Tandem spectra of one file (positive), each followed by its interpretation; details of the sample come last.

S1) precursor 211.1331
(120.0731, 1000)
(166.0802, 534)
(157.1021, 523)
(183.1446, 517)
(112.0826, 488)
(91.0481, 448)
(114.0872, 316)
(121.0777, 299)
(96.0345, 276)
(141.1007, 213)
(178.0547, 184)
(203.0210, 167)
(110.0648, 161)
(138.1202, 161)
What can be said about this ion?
Ion formula probably C12H19O3+. It comes off at 1.2 min.

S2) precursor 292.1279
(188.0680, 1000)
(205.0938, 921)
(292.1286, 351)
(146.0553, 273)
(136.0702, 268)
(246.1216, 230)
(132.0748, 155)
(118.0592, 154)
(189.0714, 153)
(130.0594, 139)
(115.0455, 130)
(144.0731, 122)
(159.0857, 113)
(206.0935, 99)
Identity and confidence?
Ion formula probably C14H18N3O4+. This scan alone may not settle the call. It comes off at 1.2 min.

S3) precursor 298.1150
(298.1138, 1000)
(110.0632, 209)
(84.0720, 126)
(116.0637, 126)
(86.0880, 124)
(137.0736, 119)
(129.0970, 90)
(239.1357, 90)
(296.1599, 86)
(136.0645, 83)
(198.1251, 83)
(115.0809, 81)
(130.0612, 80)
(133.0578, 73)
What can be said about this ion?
The ion is C14H17N3NaO3+. Another ion of the same compound would help confirm this. It comes off at 1.2 min.

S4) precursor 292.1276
(188.0672, 1000) <C6H10N3O4+ loss of C8H8>
(205.0936, 866)
(292.1263, 459) <C14H18N3O4+ (precursor)>
(146.0556, 302) <C4H8N3O3+ loss of C10H10O>
(246.1212, 231) <C13H16N3O2+ loss of CH2O2>
(130.0592, 145)
(206.0978, 144)
(115.0450, 132)
(189.0691, 116)
(159.0871, 114)
(118.0582, 94)
(132.0752, 89) <C4H10N3O2+ loss of C10H8O2>
(136.0712, 85) <C3H10N3O3+ loss of C11H8O>
(170.0574, 78)
What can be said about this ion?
[M+H]+ of C14H17N3O4; a weak lead is NC(CO)C(=O)NC(Cc1c[nH]c2ccccc12)C(=O)O or something close to it. Likely class: Carboxylic acids and derivatives. It comes off at 1.2 min.
Possible structures for C14H17N3O4 [M+H]+ (probability): NC(CO)C(=O)NC(Cc1c[nH]c2ccccc12)C(=O)O: 0.70 | something else: 0.30

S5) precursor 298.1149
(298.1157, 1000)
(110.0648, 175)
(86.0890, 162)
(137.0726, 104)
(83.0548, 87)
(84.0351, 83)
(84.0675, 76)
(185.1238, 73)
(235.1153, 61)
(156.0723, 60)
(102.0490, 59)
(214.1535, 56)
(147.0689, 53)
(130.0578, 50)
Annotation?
Ion formula probably C14H17N3NaO3+. Another ion of the same compound would help confirm this. It comes off at 1.2 min.

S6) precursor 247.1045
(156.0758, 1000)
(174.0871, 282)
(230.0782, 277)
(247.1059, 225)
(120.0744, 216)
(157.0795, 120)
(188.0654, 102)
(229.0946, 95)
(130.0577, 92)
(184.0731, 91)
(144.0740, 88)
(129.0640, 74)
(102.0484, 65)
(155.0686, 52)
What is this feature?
Losses from the precursor: NH3 to 230.0782. Formula candidates: C8H15N4O5+ (score 0.48, explains 49%). It comes off at 1.2 min.

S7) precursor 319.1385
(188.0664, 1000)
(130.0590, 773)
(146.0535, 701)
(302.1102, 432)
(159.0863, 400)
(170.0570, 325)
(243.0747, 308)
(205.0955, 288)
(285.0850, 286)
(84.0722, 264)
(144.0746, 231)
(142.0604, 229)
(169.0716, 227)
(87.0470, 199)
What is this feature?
The ion is C15H19N4O4+. This scan alone may not settle the call. Some main peaks are unassigned, so the spectrum may be mixed. It comes off at 1.3 min.

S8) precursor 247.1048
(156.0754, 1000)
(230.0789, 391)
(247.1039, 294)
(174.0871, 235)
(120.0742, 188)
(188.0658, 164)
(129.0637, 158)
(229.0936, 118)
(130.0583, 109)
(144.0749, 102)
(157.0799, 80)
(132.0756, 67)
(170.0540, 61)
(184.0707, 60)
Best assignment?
Losses from the precursor: NH3 to 230.0789, H2O to 229.0936. Formula candidates: C11H16N2NaO3+ (score 0.16, explains 63%). It comes off at 1.3 min.

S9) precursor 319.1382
(146.0555, 1000) <C4H8N3O3+ loss of C11H11NO>
(188.0657, 931) <C6H10N3O4+ loss of C9H9N>
(130.0588, 664)
(205.0919, 605) <C6H13N4O4+ loss of C9H6>
(260.0992, 383)
(144.0754, 329) <C5H10N3O2+ loss of C10H9NO2>
(120.0750, 240)
(84.0739, 235)
(243.0745, 226) <C13H11N2O3+ loss of C2H8N2O>
(169.0694, 199)
(159.0878, 183) <C5H11N4O2+ loss of C10H8O2>
(285.0829, 180)
(302.1154, 178)
(286.0859, 166)
What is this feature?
Ion formula probably C15H19N4O4+. It comes off at 1.3 min.
Possible structures for C15H18N4O4 [M+H]+ (probability): Asn-Trp, NC(=O)CC(N)C(=O)NC(Cc1c[nH]c2ccccc12)C(=O)O: 0.21 | NCC(=O)NCC(=O)NC(Cc1c[nH]c2ccccc12)C(=O)O: 0.06 | something else: 0.73

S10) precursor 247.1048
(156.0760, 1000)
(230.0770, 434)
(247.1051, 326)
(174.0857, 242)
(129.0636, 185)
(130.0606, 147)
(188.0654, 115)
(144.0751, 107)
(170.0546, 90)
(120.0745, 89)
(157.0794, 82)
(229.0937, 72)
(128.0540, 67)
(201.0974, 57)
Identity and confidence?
Losses from the precursor: NH3 to 230.0770. It comes off at 1.3 min.

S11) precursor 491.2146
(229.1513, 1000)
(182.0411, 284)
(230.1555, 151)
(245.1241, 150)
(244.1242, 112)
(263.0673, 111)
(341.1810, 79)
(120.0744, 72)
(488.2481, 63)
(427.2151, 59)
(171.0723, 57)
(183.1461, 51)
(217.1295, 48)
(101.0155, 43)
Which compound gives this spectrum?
Likely formula C20H34N4O8S ([M+H]+, ion C20H35N4O8S+). It comes off at 1.3 min.

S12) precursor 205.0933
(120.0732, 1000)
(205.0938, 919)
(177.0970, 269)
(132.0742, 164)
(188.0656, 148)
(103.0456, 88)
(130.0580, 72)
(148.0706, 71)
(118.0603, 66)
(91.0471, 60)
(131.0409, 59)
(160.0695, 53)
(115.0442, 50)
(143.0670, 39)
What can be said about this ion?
Losses from the precursor: NH3 to 188.0656, CO to 177.0970. It comes off at 1.3 min.

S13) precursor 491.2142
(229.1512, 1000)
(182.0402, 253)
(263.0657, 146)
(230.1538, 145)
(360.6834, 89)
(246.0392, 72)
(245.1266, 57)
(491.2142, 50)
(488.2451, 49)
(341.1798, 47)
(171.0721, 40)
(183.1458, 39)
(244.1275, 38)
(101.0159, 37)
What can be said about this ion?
Likely formula C20H34N4O8S ([M+H]+, ion C20H35N4O8S+). It comes off at 1.3 min.

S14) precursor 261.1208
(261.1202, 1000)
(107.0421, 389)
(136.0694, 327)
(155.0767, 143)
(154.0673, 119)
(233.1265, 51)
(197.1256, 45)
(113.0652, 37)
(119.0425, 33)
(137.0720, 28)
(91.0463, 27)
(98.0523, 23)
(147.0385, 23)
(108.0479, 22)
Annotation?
The ion is C9H17N4O5+. Possibly formed in the source. It comes off at 1.3 min.

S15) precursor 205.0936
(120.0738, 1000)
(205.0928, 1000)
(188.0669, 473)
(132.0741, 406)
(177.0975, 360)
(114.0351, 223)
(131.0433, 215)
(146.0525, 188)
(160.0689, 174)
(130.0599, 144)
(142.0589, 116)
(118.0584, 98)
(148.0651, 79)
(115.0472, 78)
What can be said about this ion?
Losses from the precursor: NH3 to 188.0669, CO to 177.0975. It comes off at 1.3 min.

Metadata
Source given for the study: Homo sapiens
Instrument: maXis
Material: culture supernatant
Extract: SPE, 100% methanol elution
Strain: Streptococcus vestibularis F0396
Setting: aerobic
Medium: tryptic soy broth
Method: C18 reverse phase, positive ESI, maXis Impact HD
Study: HMP cultures full set
